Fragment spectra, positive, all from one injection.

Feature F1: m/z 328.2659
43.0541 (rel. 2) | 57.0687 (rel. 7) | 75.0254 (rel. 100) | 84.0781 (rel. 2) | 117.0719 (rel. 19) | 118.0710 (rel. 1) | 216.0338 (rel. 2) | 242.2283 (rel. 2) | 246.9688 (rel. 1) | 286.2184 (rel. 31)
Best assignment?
Mass differences fit C3H6 to 286.2184. Ranked ion formulas (unconfirmed): C19H38NOS+, score 0.21. Retention time: 334 s.

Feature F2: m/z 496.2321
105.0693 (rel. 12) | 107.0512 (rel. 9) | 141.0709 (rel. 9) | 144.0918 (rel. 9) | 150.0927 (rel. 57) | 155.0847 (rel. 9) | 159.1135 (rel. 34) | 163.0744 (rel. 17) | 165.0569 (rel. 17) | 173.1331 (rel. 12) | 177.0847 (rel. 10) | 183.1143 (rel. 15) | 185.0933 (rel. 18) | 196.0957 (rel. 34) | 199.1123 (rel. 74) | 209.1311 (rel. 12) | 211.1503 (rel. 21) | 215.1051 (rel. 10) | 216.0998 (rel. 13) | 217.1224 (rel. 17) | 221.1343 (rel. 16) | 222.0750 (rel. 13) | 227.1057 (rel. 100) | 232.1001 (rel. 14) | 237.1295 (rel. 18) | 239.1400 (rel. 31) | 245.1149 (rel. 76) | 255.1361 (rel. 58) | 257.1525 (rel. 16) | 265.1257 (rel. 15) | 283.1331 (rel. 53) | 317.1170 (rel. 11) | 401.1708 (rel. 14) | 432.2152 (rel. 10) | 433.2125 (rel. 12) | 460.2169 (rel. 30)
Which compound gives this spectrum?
Best ion formula, uncertain: C28H34NO7+. This scan alone may not settle the call. Estimated probability 0.75. Retention time: 334 s.
Peak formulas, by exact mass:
- 105.0693 C8H9+
- 155.0847 C12H11+
- 163.0744 C10H11O2+
- 165.0569 C12H7N+•
- 173.1331 C13H17+
- 196.0957 C10H14NO3+
- 199.1123 C14H15O+
- 209.1311 C16H17+
- 215.1051 C14H15O2+
- 217.1224 C14H17O2+
- 222.0750 C11H12NO4+
- 227.1057 C15H15O2+
- 255.1361 C17H19O2+
- 257.1525 C17H21O2+
- 283.1331 C18H19O3+
- 317.1170 C21H17O3+
- 432.2152 C27H30NO4+

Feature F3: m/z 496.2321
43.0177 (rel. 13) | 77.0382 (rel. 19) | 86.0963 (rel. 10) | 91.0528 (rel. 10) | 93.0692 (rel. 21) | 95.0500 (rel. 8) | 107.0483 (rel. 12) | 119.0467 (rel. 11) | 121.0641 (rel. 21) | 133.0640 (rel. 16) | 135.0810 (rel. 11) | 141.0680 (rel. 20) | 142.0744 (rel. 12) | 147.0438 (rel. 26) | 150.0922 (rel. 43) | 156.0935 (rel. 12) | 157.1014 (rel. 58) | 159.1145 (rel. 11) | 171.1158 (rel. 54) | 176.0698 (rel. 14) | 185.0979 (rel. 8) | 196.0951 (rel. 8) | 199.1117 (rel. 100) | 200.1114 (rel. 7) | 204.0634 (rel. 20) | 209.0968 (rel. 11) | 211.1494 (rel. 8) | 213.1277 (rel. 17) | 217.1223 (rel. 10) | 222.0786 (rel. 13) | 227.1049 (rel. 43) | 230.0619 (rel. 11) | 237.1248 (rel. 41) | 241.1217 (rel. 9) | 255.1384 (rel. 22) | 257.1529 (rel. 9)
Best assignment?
Best ion formula, uncertain: C28H34NO7+. This scan alone may not settle the call. Estimated probability 0.75. Retention time: 335 s.
Peak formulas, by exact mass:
- 43.0177 C2H3O+
- 77.0382 C6H5+
- 93.0692 C7H9+
- 95.0500 C6H7O+
- 107.0483 C7H7O+
- 121.0641 C8H9O+
- 133.0640 C9H9O+
- 135.0810 C9H11O+
- 147.0438 C9H7O2+
- 156.0935 C12H12+•
- 157.1014 C12H13+
- 171.1158 C13H15+
- 176.0698 C10H10NO2+
- 199.1117 C14H15O+
- 209.0968 C15H13O+
- 213.1277 C15H17O+
- 217.1223 C14H17O2+
- 227.1049 C15H15O2+
- 241.1217 C16H17O2+
- 255.1384 C17H19O2+
- 257.1529 C17H21O2+

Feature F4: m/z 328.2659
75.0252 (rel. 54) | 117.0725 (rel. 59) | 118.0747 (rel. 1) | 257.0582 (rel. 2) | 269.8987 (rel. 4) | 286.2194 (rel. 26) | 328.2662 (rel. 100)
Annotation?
Mass differences fit C3H6 to 286.2194. Ranked ion formulas (unconfirmed): C19H38NOS+, score 0.31. Retention time: 336 s.

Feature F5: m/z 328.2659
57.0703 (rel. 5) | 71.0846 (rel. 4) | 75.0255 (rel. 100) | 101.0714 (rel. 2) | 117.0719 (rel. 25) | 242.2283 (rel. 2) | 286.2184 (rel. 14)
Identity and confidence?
Mass differences fit C3H6 to 286.2184. Ranked ion formulas (unconfirmed): C19H38NOS+, score 0.19. Retention time: 336 s.

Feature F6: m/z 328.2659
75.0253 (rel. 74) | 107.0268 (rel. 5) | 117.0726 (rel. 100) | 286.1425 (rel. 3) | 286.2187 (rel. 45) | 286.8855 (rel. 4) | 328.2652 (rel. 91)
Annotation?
Mass differences fit C3H6 to 286.2187. Ranked ion formulas (unconfirmed): C19H38NOS+, score 0.29. Retention time: 338 s.

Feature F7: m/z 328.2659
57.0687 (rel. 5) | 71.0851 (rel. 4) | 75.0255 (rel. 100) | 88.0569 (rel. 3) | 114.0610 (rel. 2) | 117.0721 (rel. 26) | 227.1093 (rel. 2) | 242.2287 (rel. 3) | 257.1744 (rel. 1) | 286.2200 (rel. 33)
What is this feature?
Mass differences fit C3H6 to 286.2200. Ranked ion formulas (unconfirmed): C19H38NOS+, score 0.28. Retention time: 338 s.

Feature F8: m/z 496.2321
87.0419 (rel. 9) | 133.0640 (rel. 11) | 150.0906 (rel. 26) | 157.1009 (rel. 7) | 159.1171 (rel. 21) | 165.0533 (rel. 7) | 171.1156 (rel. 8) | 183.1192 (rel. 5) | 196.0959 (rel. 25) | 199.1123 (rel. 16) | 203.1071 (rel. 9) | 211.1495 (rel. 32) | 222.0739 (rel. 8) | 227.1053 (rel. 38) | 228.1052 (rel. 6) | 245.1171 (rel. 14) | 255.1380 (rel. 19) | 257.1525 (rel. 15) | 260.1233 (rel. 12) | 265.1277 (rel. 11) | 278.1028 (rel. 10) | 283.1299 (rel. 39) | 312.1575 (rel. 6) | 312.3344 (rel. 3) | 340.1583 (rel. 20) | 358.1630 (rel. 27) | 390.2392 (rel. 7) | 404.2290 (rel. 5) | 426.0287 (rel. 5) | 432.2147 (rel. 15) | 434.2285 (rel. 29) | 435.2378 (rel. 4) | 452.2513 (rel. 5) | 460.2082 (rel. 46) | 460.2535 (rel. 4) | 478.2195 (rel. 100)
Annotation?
Best ion formula, uncertain: C28H34NO7+. This scan alone may not settle the call. Estimated probability 0.70. Retention time: 339 s.
Peak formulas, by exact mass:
- 133.0640 C9H9O+
- 150.0906 C9H12NO+
- 157.1009 C12H13+
- 159.1171 C12H15+
- 171.1156 C13H15+
- 196.0959 C10H14NO3+
- 199.1123 C14H15O+
- 203.1071 C13H15O2+
- 227.1053 C15H15O2+
- 245.1171 C15H17O3+
- 255.1380 C17H19O2+
- 257.1525 C17H21O2+
- 265.1277 C11H21O7+
- 278.1028 C14H16NO5+
- 312.1575 C19H22NO3+
- 358.1630 C20H24NO5+
- 432.2147 C27H30NO4+
- 460.2082 C28H30NO5+
- 478.2195 C28H32NO6+

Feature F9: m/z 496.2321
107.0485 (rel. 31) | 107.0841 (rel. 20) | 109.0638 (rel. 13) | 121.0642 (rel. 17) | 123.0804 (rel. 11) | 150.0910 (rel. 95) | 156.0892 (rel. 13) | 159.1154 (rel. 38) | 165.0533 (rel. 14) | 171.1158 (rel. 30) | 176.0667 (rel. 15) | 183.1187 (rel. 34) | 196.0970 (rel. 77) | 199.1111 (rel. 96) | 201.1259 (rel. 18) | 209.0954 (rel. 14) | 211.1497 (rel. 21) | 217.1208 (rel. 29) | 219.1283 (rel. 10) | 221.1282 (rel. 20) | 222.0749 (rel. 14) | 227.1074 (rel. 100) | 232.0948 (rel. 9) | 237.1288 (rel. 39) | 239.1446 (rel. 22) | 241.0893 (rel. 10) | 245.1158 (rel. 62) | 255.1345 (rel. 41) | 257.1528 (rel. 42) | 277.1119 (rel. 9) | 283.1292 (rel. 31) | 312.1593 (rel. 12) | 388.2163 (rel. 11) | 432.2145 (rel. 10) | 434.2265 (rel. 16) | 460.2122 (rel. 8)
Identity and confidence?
Best ion formula, uncertain: C28H34NO7+. Estimated probability 0.76. Retention time: 339 s.
Peak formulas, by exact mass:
- 107.0485 C7H7O+
- 109.0638 C7H9O+
- 121.0642 C8H9O+
- 123.0804 C8H11O+
- 150.0910 C9H12NO+
- 165.0533 C9H9O3+
- 171.1158 C13H15+
- 196.0970 C10H14NO3+
- 199.1111 C14H15O+
- 201.1259 C14H17O+
- 209.0954 C15H13O+
- 217.1208 C14H17O2+
- 222.0749 C11H12NO4+
- 227.1074 C15H15O2+
- 245.1158 C15H17O3+
- 257.1528 C17H21O2+
- 312.1593 C19H22NO3+
- 432.2145 C27H30NO4+
- 460.2122 C28H30NO5+

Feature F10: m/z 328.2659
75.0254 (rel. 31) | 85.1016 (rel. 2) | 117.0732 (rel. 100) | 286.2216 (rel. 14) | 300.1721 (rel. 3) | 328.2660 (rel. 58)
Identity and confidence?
Ranked ion formulas (unconfirmed): C19H38NOS+, score 0.20. Retention time: 340 s.

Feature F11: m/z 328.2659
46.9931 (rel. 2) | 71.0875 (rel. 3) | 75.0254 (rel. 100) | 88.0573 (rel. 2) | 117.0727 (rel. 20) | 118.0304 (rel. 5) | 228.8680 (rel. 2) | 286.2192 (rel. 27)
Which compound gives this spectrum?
Mass differences fit C3H6 to 286.2192. Ranked ion formulas (unconfirmed): C19H38NOS+, score 0.24. Retention time: 340 s.

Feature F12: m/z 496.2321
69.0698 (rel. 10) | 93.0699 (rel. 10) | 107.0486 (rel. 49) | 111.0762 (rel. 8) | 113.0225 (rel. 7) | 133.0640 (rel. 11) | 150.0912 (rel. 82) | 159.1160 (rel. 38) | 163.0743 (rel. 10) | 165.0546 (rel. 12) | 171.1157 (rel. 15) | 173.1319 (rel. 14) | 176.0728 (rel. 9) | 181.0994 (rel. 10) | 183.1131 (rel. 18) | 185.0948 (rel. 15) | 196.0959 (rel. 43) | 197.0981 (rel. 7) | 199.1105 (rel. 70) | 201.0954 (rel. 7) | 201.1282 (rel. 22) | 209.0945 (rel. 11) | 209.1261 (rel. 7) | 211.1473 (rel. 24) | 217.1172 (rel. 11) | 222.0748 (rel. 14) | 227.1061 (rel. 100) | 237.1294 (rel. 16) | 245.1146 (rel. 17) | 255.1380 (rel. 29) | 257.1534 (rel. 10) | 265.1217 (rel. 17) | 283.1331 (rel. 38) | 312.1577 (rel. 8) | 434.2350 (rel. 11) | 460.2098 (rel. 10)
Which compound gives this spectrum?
Best ion formula, uncertain: C28H34NO7+. Estimated probability 0.76. Retention time: 341 s.
Peak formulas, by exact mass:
- 69.0698 C5H9+
- 93.0699 C7H9+
- 107.0486 C7H7O+
- 113.0225 C5H5O3+
- 133.0640 C9H9O+
- 150.0912 C9H12NO+
- 159.1160 C12H15+
- 163.0743 C10H11O2+
- 165.0546 C9H9O3+
- 171.1157 C13H15+
- 173.1319 C13H17+
- 185.0948 C13H13O+
- 196.0959 C10H14NO3+
- 199.1105 C14H15O+
- 201.1282 C14H17O+
- 209.0945 C15H13O+
- 211.1473 C16H19+
- 222.0748 C11H12NO4+
- 227.1061 C15H15O2+
- 255.1380 C17H19O2+
- 257.1534 C17H21O2+
- 265.1217 C18H17O2+
- 283.1331 C18H19O3+
- 312.1577 C19H22NO3+
- 460.2098 C28H30NO5+

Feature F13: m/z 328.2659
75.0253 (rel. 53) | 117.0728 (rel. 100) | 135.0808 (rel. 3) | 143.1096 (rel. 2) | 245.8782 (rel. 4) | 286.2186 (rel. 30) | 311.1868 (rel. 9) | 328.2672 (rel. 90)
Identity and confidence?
Mass differences fit C3H6 to 286.2186. Ranked ion formulas (unconfirmed): C19H38NOS+, score 0.30. Retention time: 342 s.

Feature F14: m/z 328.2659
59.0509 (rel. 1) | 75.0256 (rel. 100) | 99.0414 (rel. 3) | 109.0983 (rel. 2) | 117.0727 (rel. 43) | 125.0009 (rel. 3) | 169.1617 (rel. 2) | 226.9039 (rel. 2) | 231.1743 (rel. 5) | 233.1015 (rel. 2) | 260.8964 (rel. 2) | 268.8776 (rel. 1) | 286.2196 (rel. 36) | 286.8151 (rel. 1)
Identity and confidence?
Mass differences fit C3H6 to 286.2196. Ranked ion formulas (unconfirmed): C19H38NOS+, score 0.33. Retention time: 342 s.

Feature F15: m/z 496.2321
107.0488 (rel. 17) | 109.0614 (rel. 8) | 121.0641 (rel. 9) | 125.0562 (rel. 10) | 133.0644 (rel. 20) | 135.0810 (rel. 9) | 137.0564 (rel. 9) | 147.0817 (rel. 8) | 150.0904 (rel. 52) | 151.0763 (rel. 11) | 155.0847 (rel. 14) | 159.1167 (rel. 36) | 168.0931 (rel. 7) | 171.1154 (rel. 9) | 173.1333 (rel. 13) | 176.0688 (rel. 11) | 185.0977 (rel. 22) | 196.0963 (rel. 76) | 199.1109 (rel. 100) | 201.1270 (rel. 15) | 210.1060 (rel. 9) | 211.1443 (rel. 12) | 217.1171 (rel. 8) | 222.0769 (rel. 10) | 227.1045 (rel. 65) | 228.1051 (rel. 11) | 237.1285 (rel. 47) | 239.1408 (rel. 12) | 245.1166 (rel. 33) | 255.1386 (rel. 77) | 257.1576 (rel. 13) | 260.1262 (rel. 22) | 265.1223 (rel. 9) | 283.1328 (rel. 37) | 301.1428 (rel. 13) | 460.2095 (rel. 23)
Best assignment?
Best ion formula, uncertain: C28H34NO7+. Estimated probability 0.76. Retention time: 343 s.
Peak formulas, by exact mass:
- 107.0488 C7H7O+
- 121.0641 C8H9O+
- 133.0644 C9H9O+
- 135.0810 C9H11O+
- 150.0904 C9H12NO+
- 155.0847 C12H11+
- 159.1167 C12H15+
- 173.1333 C13H17+
- 196.0963 C10H14NO3+
- 199.1109 C14H15O+
- 201.1270 C14H17O+
- 222.0769 C11H12NO4+
- 237.1285 C17H17O+
- 245.1166 C15H17O3+
- 255.1386 C17H19O2+
- 260.1262 C15H18NO3+
- 265.1223 C18H17O2+
- 283.1328 C18H19O3+
- 301.1428 C18H21O4+
- 460.2095 C28H30NO5+

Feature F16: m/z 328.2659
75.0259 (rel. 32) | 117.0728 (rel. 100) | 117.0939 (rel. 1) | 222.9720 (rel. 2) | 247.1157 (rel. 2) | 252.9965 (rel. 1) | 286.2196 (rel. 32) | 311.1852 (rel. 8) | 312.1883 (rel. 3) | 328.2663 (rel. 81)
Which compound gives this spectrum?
Mass differences fit C3H6 to 286.2196. Ranked ion formulas (unconfirmed): C19H38NOS+, score 0.33. Retention time: 344 s.

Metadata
Source: Penicillium atrosanguineum
Mass spectrometer: 6545 Q-TOF LC/MS
Preparation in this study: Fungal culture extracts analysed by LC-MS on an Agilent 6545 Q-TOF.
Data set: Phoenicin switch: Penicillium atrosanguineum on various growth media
